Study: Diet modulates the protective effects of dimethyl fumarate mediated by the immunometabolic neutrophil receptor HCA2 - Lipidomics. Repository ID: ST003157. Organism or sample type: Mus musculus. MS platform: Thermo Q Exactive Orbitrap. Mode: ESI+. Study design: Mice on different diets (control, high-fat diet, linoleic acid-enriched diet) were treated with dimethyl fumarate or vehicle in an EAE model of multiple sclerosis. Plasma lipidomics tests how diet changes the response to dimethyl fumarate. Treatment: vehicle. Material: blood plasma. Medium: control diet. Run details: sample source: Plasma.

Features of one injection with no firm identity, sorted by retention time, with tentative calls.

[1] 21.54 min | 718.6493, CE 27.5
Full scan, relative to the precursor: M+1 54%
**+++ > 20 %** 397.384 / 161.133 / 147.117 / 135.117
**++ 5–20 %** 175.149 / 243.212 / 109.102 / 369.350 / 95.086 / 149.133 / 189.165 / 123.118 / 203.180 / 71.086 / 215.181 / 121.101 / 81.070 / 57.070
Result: [M+NH4]+ of C49H80O2; probably SE 29:1/20:4, CCC=CCC=CCC=CCC=CCCCCCCC(=O)OC1CCC2(C)C(=CCC3C2CCC2(C)C(C(C)CCC(CC)C(C)C)CCC32)C1 or a near isomer. Class: Steroids and steroid derivatives.
Structure candidates for C49H80O2 [M+NH4]+, most likely first: SE 29:1/20:4, CCC=CCC=CCC=CCC=CCCCCCCC(=O)OC1CCC2(C)C(=CCC3C2CCC2(C)C(C(C)CCC(CC)C(C)C)CCC32)C1 0.44; CCCCCC=CC=CC=CC=CCCCCCCCC(=O)OC1CCC2(C)C(=CCC3C2CCC2(C)C(C(C)CCC(C)C(C)C)CCC32)C1 0.06; CCCCCCCCCC=CC=CC=CC=CC=CC(=O)OCCC(CCC(C)C1CCC2C3CCC4CCCCC4(C)C3CCC12C)C(C)C 0.03; other 0.47
Peaks: 57.070 C4H9+; 71.086 C5H11+; 81.070 C6H9+; 95.086 C7H11+; 109.102 C8H13+; 121.101 C9H13+; 123.118 C9H15+; 135.117 C10H15+; 147.117 C11H15+; 149.133 C11H17+; 161.133 C12H17+; 175.149 C13H19+; 189.165 C14H21+; 203.180 C15H23+; 215.181 C16H23+; 243.212 C18H27+; 369.350 C27H45+; 397.384 C29H49+

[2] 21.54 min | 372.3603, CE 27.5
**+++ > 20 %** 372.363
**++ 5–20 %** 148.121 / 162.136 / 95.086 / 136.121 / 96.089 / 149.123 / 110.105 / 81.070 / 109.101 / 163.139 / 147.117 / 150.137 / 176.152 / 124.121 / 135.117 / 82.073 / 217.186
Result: Fragments with one fitting formula: 147.117 C11H15+, 135.117 C10H15+, 109.101 C8H13+, 95.086 C7H11+, 81.070 C6H9+. No confident formula. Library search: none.

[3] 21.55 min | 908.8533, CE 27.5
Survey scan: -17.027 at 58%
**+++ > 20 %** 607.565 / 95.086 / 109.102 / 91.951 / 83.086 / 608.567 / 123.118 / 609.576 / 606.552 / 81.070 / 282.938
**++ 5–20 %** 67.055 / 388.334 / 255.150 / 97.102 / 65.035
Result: Tentative composition C57H112NO6+. What was isolated is the M+2 isotope of that ion.

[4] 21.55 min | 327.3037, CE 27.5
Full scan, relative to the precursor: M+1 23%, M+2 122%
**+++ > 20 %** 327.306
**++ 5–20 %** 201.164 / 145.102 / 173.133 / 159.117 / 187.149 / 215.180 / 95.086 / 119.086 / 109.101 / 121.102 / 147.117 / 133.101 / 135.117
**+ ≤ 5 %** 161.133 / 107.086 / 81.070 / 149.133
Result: Tentative composition C24H39+.
Peaks: 81.070 C6H9+; 95.086 C7H11+; 107.086 C8H11+; 109.101 C8H13+; 119.086 C9H11+; 121.102 C9H13+; 133.101 C10H13+; 135.117 C10H15+; 145.102 C11H13+; 147.117 C11H15+; 149.133 C11H17+; 159.117 C12H15+; 161.133 C12H17+; 173.133 C13H17+; 187.149 C14H19+; 201.164 C15H21+; 215.180 C16H23+; 327.306 C24H39+ (precursor)

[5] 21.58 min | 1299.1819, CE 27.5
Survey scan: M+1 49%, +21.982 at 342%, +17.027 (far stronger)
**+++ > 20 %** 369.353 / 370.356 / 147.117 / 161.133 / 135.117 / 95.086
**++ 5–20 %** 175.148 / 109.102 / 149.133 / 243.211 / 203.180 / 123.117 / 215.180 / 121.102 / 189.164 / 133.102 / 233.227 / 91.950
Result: Fragments with one fitting formula: 161.133 C12H17+, 149.133 C11H17+, 147.117 C11H15+, 135.117 C10H15+, 133.102 C10H13+, 123.117 C9H15+, 121.102 C9H13+, 109.102 C8H13+, 95.086 C7H11+. No confident formula. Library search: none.

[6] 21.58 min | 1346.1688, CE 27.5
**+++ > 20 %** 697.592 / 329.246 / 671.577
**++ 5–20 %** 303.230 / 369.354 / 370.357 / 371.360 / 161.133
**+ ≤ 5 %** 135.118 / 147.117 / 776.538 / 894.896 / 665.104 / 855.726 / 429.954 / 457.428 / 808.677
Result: Tentative composition C94H153O4+. This ion alone may not settle the call. Some main peaks are unassigned, so the spectrum may be mixed.

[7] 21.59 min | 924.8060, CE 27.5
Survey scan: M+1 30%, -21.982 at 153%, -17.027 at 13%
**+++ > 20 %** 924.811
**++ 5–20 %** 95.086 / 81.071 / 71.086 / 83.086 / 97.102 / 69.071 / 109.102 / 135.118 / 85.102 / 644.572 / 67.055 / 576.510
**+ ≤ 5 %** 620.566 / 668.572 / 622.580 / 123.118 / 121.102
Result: Tentative composition C59H106NO6+. The call may need more than this one scan.
Peaks: 67.055 C5H7+; 69.071 C5H9+; 71.086 C5H11+; 81.071 C6H9+; 83.086 C6H11+; 85.102 C6H13+; 95.086 C7H11+; 97.102 C7H13+; 109.102 C8H13+; 121.102 C9H13+; 123.118 C9H15+; 135.118 C10H15+; 576.510 C37H68O4+•; 620.566 C39H74NO4+; 622.580 C39H76NO4+; 644.572 C42H76O4+•; 668.572 C44H76O4+•; 924.811 C59H106NO6+ (precursor)

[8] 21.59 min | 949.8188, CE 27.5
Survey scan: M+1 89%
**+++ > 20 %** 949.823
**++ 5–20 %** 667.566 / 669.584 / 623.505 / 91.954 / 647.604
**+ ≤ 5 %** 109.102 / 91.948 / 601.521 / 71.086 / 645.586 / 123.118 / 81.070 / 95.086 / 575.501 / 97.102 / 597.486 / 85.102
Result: Tentative composition C60H110NaO6+.
Peaks: 71.086 C5H11+; 81.070 C6H9+; 85.102 C6H13+; 95.086 C7H11+; 97.102 C7H13+; 109.102 C8H13+; 123.118 C9H15+; 575.501 C35H68NaO4+; 623.505 C39H68NaO4+; 647.604 C42H79O4+; 949.823 C60H110NaO6+ (precursor)

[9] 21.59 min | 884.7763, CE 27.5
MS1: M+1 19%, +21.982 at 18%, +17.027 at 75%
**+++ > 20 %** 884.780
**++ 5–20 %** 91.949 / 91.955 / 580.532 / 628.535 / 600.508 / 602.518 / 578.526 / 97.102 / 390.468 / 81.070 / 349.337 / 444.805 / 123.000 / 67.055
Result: Tentative composition C55H104NaO6+. What was isolated is the M+1 isotope of that ion.

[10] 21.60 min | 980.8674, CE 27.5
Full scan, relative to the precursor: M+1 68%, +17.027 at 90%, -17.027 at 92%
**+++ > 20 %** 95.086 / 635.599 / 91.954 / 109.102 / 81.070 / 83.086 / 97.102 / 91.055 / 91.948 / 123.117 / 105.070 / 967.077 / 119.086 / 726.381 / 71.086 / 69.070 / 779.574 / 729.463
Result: Tentative composition C63H114NO6+.
Peaks: 69.070 C5H9+; 71.086 C5H11+; 81.070 C6H9+; 83.086 C6H11+; 91.055 C7H7+; 95.086 C7H11+; 97.102 C7H13+; 105.070 C8H9+; 109.102 C8H13+; 119.086 C9H11+; 123.117 C9H15+; 635.599 C41H79O4+

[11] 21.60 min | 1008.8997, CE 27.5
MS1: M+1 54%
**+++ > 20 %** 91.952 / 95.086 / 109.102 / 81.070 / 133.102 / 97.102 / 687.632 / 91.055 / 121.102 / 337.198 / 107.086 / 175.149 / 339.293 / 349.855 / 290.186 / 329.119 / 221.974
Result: Composition C65H118NO6+; not identified further. Class: Glycerolipids. A better scan would help confirm this.
Peaks: 81.070 C6H9+; 91.055 C7H7+; 95.086 C7H11+; 97.102 C7H13+; 107.086 C8H11+; 109.102 C8H13+; 121.102 C9H13+; 133.102 C10H13+; 175.149 C13H19+; 337.198 C26H25+; 339.293 C24H37N+•; 687.632 C45H83O4+

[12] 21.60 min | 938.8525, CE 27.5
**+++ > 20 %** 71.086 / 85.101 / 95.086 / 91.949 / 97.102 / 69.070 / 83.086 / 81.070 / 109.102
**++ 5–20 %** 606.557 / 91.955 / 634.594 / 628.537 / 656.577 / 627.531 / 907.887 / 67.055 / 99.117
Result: Tentative composition C61H112NO5+. This ion alone may not settle the call.
Peaks: 67.055 C5H7+; 69.070 C5H9+; 71.086 C5H11+; 81.070 C6H9+; 83.086 C6H11+; 85.101 C6H13+; 95.086 C7H11+; 97.102 C7H13+; 99.117 C7H15+; 109.102 C8H13+; 628.537 C40H70NO4+; 634.594 C44H76NO+; 656.577 C43H76O4+•

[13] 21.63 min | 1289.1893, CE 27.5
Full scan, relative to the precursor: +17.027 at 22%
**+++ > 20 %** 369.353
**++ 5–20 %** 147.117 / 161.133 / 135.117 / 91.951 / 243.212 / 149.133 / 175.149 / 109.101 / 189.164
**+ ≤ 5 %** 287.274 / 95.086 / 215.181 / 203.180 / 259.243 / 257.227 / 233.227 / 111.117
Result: Fragments with one fitting formula: 161.133 C12H17+, 149.133 C11H17+, 147.117 C11H15+, 135.117 C10H15+, 109.101 C8H13+. No confident formula. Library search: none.

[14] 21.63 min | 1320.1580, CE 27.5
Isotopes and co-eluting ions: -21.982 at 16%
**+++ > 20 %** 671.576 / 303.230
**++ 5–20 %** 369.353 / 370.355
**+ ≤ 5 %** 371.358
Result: Tentative composition C90H152NaO4+. Some main peaks are unassigned, so the spectrum may be mixed.

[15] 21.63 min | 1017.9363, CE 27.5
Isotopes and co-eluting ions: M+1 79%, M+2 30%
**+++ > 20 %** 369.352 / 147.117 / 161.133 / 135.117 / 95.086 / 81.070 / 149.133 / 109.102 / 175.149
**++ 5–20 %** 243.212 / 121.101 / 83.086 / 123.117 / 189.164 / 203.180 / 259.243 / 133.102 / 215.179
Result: Fragments with one fitting formula: 161.133 C12H17+, 149.133 C11H17+, 147.117 C11H15+, 135.117 C10H15+, 133.102 C10H13+, 123.117 C9H15+, 121.101 C9H13+, 109.102 C8H13+, 95.086 C7H11+, 83.086 C6H11+, 81.070 C6H9+. No confident formula. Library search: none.

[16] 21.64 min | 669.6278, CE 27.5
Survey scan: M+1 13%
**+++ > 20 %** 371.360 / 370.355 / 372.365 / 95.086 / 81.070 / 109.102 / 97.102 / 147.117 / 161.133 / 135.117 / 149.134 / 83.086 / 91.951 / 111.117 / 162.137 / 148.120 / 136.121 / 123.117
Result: Tentative composition C44H81N2O2+. The call may need more than this one scan.
Structure candidates for C44H80N2O2 [M+H]+, most likely first: CCCCCCCCCCCCCCCCCC(=O)NCc1cccc(CNC(=O)CCCCCCCCCCCCCCCCC)c1 0.32; other 0.68
Peaks: 81.070 C6H9+; 83.086 C6H11+; 95.086 C7H11+; 97.102 C7H13+; 109.102 C8H13+; 111.117 C8H15+; 123.117 C9H15+; 135.117 C10H15+; 147.117 C11H15+; 149.134 C11H17+; 161.133 C12H17+; 372.365 C26H46N+

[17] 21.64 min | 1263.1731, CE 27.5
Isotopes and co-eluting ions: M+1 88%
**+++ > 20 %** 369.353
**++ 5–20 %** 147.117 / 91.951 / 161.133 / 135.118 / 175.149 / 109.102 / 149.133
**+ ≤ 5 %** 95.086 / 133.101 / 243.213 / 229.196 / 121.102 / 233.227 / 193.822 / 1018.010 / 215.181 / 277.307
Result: Likely the lipid CE 16:1 (C43H74O2, [2M+NH4]+). This ion alone may not settle the call.
Peaks: 95.086 C7H11+; 109.102 C8H13+; 121.102 C9H13+; 133.101 C10H13+; 135.118 C10H15+; 147.117 C11H15+; 149.133 C11H17+; 161.133 C12H17+; 175.149 C13H19+; 229.196 C17H25+; 243.213 C18H27+; 369.353 C27H45+

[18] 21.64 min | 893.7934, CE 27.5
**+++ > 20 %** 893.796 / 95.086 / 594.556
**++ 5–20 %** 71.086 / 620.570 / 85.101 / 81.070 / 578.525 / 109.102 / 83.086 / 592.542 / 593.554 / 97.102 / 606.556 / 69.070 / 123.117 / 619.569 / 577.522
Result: Tentative composition C57H106NaO5+. The spectrum may be mixed.
Peaks: 69.070 C5H9+; 71.086 C5H11+; 81.070 C6H9+; 83.086 C6H11+; 85.101 C6H13+; 95.086 C7H11+; 97.102 C7H13+; 109.102 C8H13+; 123.117 C9H15+; 893.796 C57H106NaO5+ (precursor)

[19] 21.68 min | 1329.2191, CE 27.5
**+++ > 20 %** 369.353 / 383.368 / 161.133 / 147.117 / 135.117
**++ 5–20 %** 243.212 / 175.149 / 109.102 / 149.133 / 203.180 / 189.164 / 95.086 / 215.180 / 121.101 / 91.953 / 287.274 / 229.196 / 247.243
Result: Fragments with one fitting formula: 161.133 C12H17+, 149.133 C11H17+, 147.117 C11H15+, 135.117 C10H15+, 121.101 C9H13+, 109.102 C8H13+, 95.086 C7H11+. No confident formula. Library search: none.

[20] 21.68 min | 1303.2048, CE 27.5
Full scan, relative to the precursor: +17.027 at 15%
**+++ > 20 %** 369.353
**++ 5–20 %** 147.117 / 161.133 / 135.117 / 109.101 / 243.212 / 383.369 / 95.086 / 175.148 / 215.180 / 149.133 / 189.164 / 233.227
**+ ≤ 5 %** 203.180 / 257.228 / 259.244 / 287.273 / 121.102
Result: Fragments with one fitting formula: 161.133 C12H17+, 149.133 C11H17+, 147.117 C11H15+, 135.117 C10H15+, 109.101 C8H13+, 95.086 C7H11+. No confident formula. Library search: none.

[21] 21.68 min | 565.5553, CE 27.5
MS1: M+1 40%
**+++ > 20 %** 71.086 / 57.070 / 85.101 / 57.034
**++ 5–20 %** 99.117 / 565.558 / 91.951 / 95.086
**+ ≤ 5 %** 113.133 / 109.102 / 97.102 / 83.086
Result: Formula candidates: C37H73O3+ (score 0.83, explains 94%). The first would be C37H72O3 as [M+H]+. If C37H73O3+: fragments: 99.117 C7H15+, 95.086 C7H11+, 85.101 C6H13+, 71.086 C5H11+, 57.070 C4H9+, 57.034 C3H5O+. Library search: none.

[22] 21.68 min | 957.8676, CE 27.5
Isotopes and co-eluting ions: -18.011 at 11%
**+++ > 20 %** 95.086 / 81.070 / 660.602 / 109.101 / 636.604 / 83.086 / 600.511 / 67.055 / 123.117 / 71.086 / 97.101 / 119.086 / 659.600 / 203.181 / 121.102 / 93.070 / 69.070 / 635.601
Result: Tentative composition C61H114NO6+.

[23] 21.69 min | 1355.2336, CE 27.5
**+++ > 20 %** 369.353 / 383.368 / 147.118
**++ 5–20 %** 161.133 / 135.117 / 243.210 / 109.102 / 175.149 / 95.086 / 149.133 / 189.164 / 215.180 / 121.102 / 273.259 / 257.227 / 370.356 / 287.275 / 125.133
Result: Fragments with one fitting formula: 161.133 C12H17+, 149.133 C11H17+, 147.118 C11H15+, 135.117 C10H15+, 125.133 C9H17+, 121.102 C9H13+, 109.102 C8H13+, 95.086 C7H11+. No confident formula. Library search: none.

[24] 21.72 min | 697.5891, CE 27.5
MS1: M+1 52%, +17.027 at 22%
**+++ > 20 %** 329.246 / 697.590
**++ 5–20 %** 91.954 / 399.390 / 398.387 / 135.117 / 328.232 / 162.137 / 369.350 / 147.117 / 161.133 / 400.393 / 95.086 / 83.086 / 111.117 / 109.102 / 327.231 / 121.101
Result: Tentatively the lipid CE 20:3 (C47H78O2, [M+Na]+).
Peaks: 83.086 C6H11+; 95.086 C7H11+; 109.102 C8H13+; 111.117 C8H15+; 121.101 C9H13+; 135.117 C10H15+; 147.117 C11H15+; 161.133 C12H17+; 697.590 C47H78NaO2+ (precursor)

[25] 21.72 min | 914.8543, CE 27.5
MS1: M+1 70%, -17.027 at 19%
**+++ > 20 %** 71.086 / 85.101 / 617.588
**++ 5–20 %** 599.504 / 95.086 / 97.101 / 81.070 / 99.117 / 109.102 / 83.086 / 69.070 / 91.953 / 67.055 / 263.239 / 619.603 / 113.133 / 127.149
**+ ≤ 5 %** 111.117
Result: Tentative composition C59H112NO5+.
Peaks: 67.055 C5H7+; 69.070 C5H9+; 71.086 C5H11+; 81.070 C6H9+; 83.086 C6H11+; 85.101 C6H13+; 95.086 C7H11+; 97.101 C7H13+; 99.117 C7H15+; 109.102 C8H13+; 111.117 C8H15+; 113.133 C8H17+; 127.149 C9H19+; 263.239 C18H31O+; 617.588 C41H77O3+; 619.603 C41H79O3+
